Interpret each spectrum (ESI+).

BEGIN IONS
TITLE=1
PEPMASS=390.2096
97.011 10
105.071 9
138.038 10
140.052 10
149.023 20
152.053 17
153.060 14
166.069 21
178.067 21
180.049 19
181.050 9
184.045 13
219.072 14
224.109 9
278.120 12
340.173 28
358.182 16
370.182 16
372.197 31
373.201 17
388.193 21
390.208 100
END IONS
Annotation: Best ion formula, uncertain: C22H32NO3S+. This scan alone may not settle the call. (p = 0.73). Retention 5.9 min.
Assigned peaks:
97.011 C5H5S+
140.052 C7H10NS+
149.023 C8H5O3+
153.060 C8H11NS+•
178.067 C10H12NS+
180.049 C9H10NOS+
219.072 C12H13NOS+•
224.109 C12H18NOS+
278.120 C15H20NO2S+
340.173 C21H26NOS+ loss of CH6O2
358.182 C21H28NO2S+ loss of CH4O
372.197 C22H30NO2S+ loss of H2O
390.208 precursor

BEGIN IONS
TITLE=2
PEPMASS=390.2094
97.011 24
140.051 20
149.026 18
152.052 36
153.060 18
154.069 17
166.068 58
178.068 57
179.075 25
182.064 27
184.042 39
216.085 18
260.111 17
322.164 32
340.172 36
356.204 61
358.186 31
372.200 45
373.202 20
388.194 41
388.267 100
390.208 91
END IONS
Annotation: Losses from the precursor: H2O to 372.200. Retention 6.4 min.

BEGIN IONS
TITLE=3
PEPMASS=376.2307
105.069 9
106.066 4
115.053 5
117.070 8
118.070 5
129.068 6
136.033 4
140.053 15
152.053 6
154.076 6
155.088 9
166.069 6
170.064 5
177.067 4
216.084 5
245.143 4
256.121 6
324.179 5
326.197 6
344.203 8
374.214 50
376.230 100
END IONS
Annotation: Losses from the precursor: CH4O to 344.203. Candidate ion formulas, none certain: C22H34NO2S+ (78% of fragment height). The first would be C22H33NO2S as [M+H]+. If C22H34NO2S+: fragment formulas: 344.203 C21H30NOS+, 324.179 C21H26NS+, 216.084 C13H14NS+, 170.064 C8H12NOS+, 155.088 C9H15S+, 140.053 C7H10NS+, 117.070 C9H9+, 115.053 C9H7+, 106.066 C7H8N+, 105.069 C8H9+. Retention 5.5 min.

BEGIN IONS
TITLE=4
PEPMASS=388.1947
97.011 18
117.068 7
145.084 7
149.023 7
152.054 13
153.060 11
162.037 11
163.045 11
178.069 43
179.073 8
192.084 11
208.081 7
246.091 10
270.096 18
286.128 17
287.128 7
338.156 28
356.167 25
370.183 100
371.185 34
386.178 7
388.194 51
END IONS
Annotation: Best ion formula, uncertain: C22H30NO3S+. (p = 0.59). Retention 5.6 min.
Assigned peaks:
97.011 C5H5S+
149.023 C8H5O3+
153.060 C8H11NS+•
162.037 C9H8NS+
163.045 C9H9NS+•
178.069 C10H12NS+
192.084 C11H14NS+
270.096 C16H16NOS+
286.128 C17H20NOS+
338.156 C21H24NOS+ loss of CH6O2
356.167 C21H26NO2S+ loss of CH4O
370.183 C22H28NO2S+ loss of H2O
388.194 precursor

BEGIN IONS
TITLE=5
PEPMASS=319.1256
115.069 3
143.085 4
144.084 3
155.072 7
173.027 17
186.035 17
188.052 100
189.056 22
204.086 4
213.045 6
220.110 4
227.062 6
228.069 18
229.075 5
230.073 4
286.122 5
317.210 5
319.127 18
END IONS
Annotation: Candidate ion formulas, none certain: C17H17F2N2O2+ (77% of fragment height). The first would be C17H16F2N2O2 as [M+H]+. If C17H17F2N2O2+: fragments: 286.122 C17H17FNO2+, 213.045 C12H6FN2O+, 188.052 C8H8F2NO2+. Retention 5.8 min.

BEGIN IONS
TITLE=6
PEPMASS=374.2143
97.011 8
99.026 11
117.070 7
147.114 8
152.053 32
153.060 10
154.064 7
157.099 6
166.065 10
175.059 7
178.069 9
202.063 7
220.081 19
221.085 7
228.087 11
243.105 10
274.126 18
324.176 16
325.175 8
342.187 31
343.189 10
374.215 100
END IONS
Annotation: Losses from the precursor: CH4O to 342.187. Small ions: 117.070 C9H9+. Retention 7.5 min.

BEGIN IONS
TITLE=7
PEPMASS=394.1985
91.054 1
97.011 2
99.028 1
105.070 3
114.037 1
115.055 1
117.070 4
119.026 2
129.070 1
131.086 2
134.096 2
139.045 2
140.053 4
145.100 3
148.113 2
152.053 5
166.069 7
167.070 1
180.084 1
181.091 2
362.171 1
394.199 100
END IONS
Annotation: Losses from the precursor: CH4O to 362.171. Small ions: 134.096 C9H12N+, 131.086 C10H11+, 129.070 C10H9+, 117.070 C9H9+, 115.055 C9H7+, 105.070 C8H9+, 91.054 C7H7+. Retention 5.4 min.

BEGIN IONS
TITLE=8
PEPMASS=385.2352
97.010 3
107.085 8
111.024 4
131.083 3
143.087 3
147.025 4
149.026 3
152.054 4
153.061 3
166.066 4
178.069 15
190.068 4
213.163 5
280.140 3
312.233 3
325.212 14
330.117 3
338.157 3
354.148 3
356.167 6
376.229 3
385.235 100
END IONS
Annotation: Ion C22H34NaO4+, likely [M+Na]+ of C22H34O4; structure open. Retention 5.9 min.

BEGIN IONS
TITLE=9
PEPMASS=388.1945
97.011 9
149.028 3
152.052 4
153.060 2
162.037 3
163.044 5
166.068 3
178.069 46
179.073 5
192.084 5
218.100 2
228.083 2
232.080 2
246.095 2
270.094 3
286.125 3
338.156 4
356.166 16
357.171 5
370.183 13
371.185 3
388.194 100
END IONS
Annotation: Best ion formula, uncertain: C22H30NO3S+. (p = 0.59). Retention 6.1 min.
Assigned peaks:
97.011 C5H5S+
162.037 C9H8NS+
163.044 C9H9NS+•
178.069 C10H12NS+
192.084 C11H14NS+
218.100 C13H16NS+
228.083 C14H14NS+
232.080 C13H14NOS+
246.095 C14H16NOS+
270.094 C16H16NOS+
286.125 C17H20NOS+
338.156 C21H24NOS+ loss of CH6O2
356.166 C21H26NO2S+ loss of CH4O
370.183 C22H28NO2S+ loss of H2O
388.194 precursor

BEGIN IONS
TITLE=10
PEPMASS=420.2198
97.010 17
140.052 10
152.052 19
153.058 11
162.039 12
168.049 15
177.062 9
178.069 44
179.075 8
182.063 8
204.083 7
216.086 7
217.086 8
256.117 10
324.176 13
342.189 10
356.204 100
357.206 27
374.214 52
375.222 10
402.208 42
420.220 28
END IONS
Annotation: Best ion formula, uncertain: C23H34NO4S+. (p = 0.60). Retention 5.5 min.
Assigned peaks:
97.010 C5H5S+
140.052 C7H10NS+
153.058 C5H13O3S+
178.069 C10H12NS+
182.063 C9H12NOS+
204.083 C12H14NS+
217.086 C13H13O3+
256.117 C16H18NS+
324.176 C21H26NS+ loss of C2H8O4
342.189 C21H28NOS+ loss of C2H6O3
356.204 C22H30NOS+ loss of CH2O2 + H2O
374.214 C22H32NO2S+ loss of CH2O2
402.208 C23H32NO3S+ loss of H2O
420.220 precursor

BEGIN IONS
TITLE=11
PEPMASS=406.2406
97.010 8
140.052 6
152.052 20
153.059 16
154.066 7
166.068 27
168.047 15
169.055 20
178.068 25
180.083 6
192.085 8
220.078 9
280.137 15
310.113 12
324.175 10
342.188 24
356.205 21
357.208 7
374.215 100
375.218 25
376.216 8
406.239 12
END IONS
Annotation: Best ion formula, uncertain: C23H36NO3S+. (p = 0.65). Retention 6.1 min.
Assigned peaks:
97.010 C5H5S+
140.052 C7H10NS+
168.047 C8H10NOS+
169.055 C8H11NOS+•
178.068 C10H12NS+
180.083 C10H14NS+
192.085 C11H14NS+
220.078 C12H14NOS+
280.137 C15H22NO2S+
324.175 C18H28O3S+•
342.188 C21H28NOS+ loss of C2H8O2
356.205 C22H30NOS+ loss of CH6O2
374.215 C22H32NO2S+ loss of CH4O
406.239 precursor

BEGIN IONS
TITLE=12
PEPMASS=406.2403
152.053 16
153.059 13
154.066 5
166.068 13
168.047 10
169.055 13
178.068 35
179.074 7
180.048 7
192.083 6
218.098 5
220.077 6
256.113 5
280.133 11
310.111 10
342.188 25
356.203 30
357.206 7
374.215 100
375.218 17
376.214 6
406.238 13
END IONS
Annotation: Best ion formula, uncertain: C23H36NO3S+. (p = 0.65). Retention 6.1 min.
Assigned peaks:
168.047 C8H10NOS+
169.055 C8H11NOS+•
178.068 C10H12NS+
180.048 C9H10NOS+
192.083 C11H14NS+
218.098 C13H16NS+
342.188 C21H28NOS+ loss of C2H8O2
356.203 C22H30NOS+ loss of CH6O2
374.215 C22H32NO2S+ loss of CH4O
406.238 precursor

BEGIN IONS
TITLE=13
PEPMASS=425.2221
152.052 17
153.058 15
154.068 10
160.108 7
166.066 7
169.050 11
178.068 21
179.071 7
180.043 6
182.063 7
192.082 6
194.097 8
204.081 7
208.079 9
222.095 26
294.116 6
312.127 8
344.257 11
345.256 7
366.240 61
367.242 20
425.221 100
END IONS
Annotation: Losses from the precursor: HPO3 to 345.256. Retention 6.1 min.

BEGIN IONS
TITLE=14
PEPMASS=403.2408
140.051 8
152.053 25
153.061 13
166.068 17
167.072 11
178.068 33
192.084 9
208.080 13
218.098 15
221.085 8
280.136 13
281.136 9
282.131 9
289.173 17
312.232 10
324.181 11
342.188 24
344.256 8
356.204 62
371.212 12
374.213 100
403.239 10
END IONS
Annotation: Losses from the precursor: CH4O to 371.212. Candidate ion formulas, none certain: C23H35N2O2S+ (81% of fragment height). Retention 6.1 min.

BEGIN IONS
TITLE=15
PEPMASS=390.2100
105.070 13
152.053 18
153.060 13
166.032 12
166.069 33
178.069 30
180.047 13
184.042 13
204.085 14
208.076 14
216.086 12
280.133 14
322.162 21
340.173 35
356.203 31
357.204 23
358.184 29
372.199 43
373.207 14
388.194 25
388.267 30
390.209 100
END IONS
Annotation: Losses from the precursor: H2O to 372.199, CH4O to 358.184. Candidate ion formulas, none certain: C22H32NO3S+ (85% of fragment height). The first would be C22H31NO3S as [M+H]+. If C22H32NO3S+: main product ions: 372.199 C22H30NO2S+, 358.184 C21H28NO2S+, 340.173 C21H26NOS+, 322.162 C21H24NS+, 208.076 C14H10NO+, 204.085 C12H14NS+, 184.042 C8H10NO2S+, 180.047 C9H10NOS+, 178.069 C10H12NS+, 166.032 C8H8NOS+, 105.070 C8H9+. Retention 6.4 min.

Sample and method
Organism: Cyanobacteria
Instrument: maXis
Data set: Cyanobacteria Plate 32 33 34
Accession: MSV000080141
